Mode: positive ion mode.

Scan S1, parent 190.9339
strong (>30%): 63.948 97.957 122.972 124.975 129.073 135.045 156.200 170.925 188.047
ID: Likely inorganic or metal-containing ion. A better scan would help confirm this. Estimated probability 0.71. Retention 184 s. Collision energy 15.

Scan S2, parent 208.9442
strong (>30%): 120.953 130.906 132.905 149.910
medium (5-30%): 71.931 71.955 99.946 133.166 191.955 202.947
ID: Likely inorganic or metal-containing ion. A better scan would help confirm this. Estimated probability 0.78. Retention 188 s. Collision energy 15.

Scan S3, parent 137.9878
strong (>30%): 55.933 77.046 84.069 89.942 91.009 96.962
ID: Likely inorganic or metal-containing ion. A better scan would help confirm this. Estimated probability 0.78. Retention 195 s. Collision energy 15.

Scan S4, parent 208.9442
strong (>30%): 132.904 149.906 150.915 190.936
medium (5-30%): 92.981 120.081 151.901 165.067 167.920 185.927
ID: Likely inorganic or metal-containing ion. A better scan would help confirm this. Estimated probability 0.78. Retention 196 s. Collision energy 15.

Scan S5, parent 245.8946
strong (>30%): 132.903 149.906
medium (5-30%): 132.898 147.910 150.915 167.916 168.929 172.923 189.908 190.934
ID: Likely inorganic or metal-containing ion. Estimated probability 0.80. Retention 197 s. Collision energy 15.

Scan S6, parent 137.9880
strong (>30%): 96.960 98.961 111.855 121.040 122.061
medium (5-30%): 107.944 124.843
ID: Likely inorganic or metal-containing ion. A better scan would help confirm this. Estimated probability 0.78. Retention 204 s. Collision energy 15.

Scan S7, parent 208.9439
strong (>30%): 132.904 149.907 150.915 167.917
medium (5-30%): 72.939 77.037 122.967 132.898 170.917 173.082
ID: Likely inorganic or metal-containing ion. A better scan would help confirm this. Estimated probability 0.78. Retention 204 s. Collision energy 15.

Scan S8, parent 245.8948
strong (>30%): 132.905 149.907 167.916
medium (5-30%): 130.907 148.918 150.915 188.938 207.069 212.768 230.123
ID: Likely inorganic or metal-containing ion. Estimated probability 0.80. Retention 205 s. Collision energy 15.

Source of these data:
Instrument: Waters SYNAPT G2-S
